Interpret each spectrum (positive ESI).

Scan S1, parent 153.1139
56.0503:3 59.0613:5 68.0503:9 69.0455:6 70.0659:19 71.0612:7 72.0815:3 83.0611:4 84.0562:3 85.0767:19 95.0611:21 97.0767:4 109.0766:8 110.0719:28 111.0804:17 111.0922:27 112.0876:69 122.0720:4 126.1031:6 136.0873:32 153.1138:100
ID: By mass alone: 136.0873 C7H10N3+, 126.1031 C6H12N3+, 112.0876 C5H10N3+, 111.0922 C6H11N2+, 111.0804 C7H11O+, 110.0719 C5H8N3+, 109.0766 C6H9N2+. Commonly read as 110.0719 (histidine immonium), though other structures fit. No formula scored well. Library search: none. RT 8.4 min.

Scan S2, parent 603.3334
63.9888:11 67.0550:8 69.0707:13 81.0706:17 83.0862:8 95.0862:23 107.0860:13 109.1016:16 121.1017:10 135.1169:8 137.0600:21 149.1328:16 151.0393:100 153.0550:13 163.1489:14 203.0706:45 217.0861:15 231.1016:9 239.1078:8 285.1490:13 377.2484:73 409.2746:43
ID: By mass alone: 163.1489 C12H19+, 153.0550 C8H9O3+, 149.1328 C11H17+, 137.0600 C8H9O2+, 135.1169 C10H15+, 109.1016 C8H13+, 107.0860 C8H11+, 95.0862 C7H11+. No formula scored well. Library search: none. RT 7.8 min.

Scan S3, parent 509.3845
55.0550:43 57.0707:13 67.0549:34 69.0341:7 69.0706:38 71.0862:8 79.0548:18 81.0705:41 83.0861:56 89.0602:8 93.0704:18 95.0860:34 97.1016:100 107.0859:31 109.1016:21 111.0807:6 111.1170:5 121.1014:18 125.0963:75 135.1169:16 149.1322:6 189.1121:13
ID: By mass alone: 135.1169 C10H15+, 125.0963 C8H13O+, 111.1170 C8H15+, 111.0807 C7H11O+, 109.1016 C8H13+, 107.0859 C8H11+, 97.1016 C7H13+, 95.0860 C7H11+, 93.0704 C7H9+, 89.0602 C4H9O2+, 83.0861 C6H11+, 81.0705 C6H9+, 79.0548 C6H7+, 69.0341 C4H5O+. No formula scored well. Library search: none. RT 7.9 min.

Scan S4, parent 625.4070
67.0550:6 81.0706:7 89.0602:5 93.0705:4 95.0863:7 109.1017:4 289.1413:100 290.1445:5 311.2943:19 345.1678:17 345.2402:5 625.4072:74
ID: No formula scored well. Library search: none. RT 8.3 min.

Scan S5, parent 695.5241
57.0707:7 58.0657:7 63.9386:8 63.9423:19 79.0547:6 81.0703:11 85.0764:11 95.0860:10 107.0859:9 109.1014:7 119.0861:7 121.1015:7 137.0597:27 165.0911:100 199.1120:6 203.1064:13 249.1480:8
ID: By mass alone: 119.0861 C9H11+, 109.1014 C8H13+, 107.0859 C8H11+, 95.0860 C7H11+, 85.0764 C4H9N2+, 81.0703 C6H9+, 79.0547 C6H7+. No formula scored well. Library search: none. RT 8.8 min.

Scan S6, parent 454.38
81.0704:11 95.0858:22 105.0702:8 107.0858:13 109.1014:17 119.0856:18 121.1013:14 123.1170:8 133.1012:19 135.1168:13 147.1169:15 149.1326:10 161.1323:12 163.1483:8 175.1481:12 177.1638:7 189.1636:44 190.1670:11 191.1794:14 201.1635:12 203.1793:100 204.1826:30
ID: By mass alone: 163.1483 C12H19+, 161.1323 C12H17+, 149.1326 C11H17+, 147.1169 C11H15+, 135.1168 C10H15+, 133.1012 C10H13+, 123.1170 C9H15+, 119.0856 C9H11+, 109.1014 C8H13+, 107.0858 C8H11+, 105.0702 C8H9+, 95.0858 C7H11+, 81.0704 C6H9+. No formula scored well. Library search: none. RT 8.8 min.

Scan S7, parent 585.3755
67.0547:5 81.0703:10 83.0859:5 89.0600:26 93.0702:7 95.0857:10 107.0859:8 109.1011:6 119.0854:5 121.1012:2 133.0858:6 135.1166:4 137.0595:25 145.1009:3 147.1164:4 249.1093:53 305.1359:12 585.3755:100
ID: By mass alone: 135.1166 C10H15+, 133.0858 C6H13O3+, 119.0854 C9H11+, 109.1011 C8H13+, 107.0859 C8H11+, 95.0857 C7H11+, 93.0702 C7H9+, 89.0600 C4H9O2+, 83.0859 C6H11+, 81.0703 C6H9+, 67.0547 C5H7+. Commonly read as 89.0600 (polyethylene glycol unit), though other structures fit. No formula scored well. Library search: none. RT 7.8 min.

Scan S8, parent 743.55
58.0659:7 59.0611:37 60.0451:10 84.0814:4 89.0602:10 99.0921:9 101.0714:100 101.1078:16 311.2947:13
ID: By mass alone: 101.1078 C5H13N2+, 101.0714 C4H9N2O+, 99.0921 C5H11N2+, 89.0602 C4H9O2+. No formula scored well. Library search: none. RT 9.0 min.

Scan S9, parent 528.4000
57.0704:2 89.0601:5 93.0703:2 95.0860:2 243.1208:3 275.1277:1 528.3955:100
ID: By mass alone: 95.0860 C7H11+, 93.0703 C7H9+, 89.0601 C4H9O2+, 57.0704 C4H9+. Commonly read as 89.0601 (polyethylene glycol unit), though other structures fit. No formula scored well. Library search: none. RT 8.5 min.

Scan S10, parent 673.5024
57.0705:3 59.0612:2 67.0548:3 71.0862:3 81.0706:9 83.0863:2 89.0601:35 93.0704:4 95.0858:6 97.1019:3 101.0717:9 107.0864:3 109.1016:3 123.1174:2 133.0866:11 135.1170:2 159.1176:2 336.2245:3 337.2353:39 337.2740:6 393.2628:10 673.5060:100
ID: By mass alone: 159.1176 C12H15+, 135.1170 C10H15+, 133.0866 C6H13O3+, 123.1174 C9H15+, 109.1016 C8H13+, 97.1019 C7H13+, 95.0858 C7H11+, 93.0704 C7H9+, 89.0601 C4H9O2+, 67.0548 C5H7+. Commonly read as 133.0866 (polyethylene glycol unit), 89.0601 (polyethylene glycol unit), though other structures fit. No formula scored well. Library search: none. RT 8.5 min.

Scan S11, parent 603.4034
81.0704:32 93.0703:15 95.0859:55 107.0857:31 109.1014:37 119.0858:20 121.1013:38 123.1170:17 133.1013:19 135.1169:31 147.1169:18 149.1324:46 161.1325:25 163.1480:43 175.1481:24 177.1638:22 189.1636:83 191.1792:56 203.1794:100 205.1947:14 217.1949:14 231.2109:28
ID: By mass alone: 163.1480 C12H19+, 161.1325 C12H17+, 149.1324 C11H17+, 147.1169 C11H15+, 135.1169 C10H15+, 133.1013 C10H13+, 123.1170 C9H15+, 119.0858 C9H11+, 109.1014 C8H13+, 107.0857 C8H11+, 95.0859 C7H11+, 93.0703 C7H9+, 81.0704 C6H9+. No formula scored well. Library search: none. RT 8.3 min.

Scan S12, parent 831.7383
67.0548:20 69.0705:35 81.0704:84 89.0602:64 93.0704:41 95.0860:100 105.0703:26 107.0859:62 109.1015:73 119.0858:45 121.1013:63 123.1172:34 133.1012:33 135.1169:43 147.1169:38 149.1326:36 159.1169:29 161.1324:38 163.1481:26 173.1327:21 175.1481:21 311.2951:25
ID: By mass alone: 173.1327 C13H17+, 163.1481 C12H19+, 161.1324 C12H17+, 159.1169 C12H15+, 149.1326 C11H17+, 147.1169 C11H15+, 135.1169 C10H15+, 133.1012 C10H13+, 123.1172 C9H15+, 119.0858 C9H11+, 109.1015 C8H13+, 107.0859 C8H11+, 105.0703 C8H9+, 95.0860 C7H11+, 93.0704 C7H9+, 89.0602 C4H9O2+, 81.0704 C6H9+, 69.0705 C5H9+, 67.0548 C5H7+. Commonly read as 89.0602 (polyethylene glycol unit), though other structures fit. No formula scored well. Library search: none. RT 8.5 min.

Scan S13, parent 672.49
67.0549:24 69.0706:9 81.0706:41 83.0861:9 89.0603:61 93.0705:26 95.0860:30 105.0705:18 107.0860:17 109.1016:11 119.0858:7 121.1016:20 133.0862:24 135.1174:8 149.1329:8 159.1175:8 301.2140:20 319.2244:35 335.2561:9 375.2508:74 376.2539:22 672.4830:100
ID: Ion formula probably C39H68NaO7+. The selected precursor is its M+1 isotope peak. RT 7.9 min.

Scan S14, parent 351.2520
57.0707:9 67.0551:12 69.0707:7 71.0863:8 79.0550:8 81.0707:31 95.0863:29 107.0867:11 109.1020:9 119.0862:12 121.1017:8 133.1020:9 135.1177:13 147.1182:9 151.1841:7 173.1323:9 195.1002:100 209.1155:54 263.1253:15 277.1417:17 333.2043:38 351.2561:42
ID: By mass alone: 173.1323 C13H17+, 119.0862 C9H11+. No formula scored well. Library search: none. RT 7.8 min.

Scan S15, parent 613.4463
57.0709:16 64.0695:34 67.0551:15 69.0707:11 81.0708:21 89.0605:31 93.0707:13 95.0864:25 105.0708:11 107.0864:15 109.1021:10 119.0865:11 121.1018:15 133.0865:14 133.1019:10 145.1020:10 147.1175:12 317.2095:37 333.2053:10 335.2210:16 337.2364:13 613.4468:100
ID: By mass alone: 147.1175 C11H15+, 133.1019 C10H13+, 133.0865 C6H13O3+. Commonly read as 133.0865 (polyethylene glycol unit), though other structures fit. No formula scored well. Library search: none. RT 7.8 min.

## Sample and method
Sample origin: Euphorbiaceae
Instrument: Q-Exactive Plus
Preparation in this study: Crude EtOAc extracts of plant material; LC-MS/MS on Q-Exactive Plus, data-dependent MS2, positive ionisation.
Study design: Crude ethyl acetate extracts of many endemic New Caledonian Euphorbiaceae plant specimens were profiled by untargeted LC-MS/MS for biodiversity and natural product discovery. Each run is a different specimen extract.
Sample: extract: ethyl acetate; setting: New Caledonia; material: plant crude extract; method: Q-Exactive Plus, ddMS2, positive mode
Dataset: New Caledonian Euphorbiaceae part2
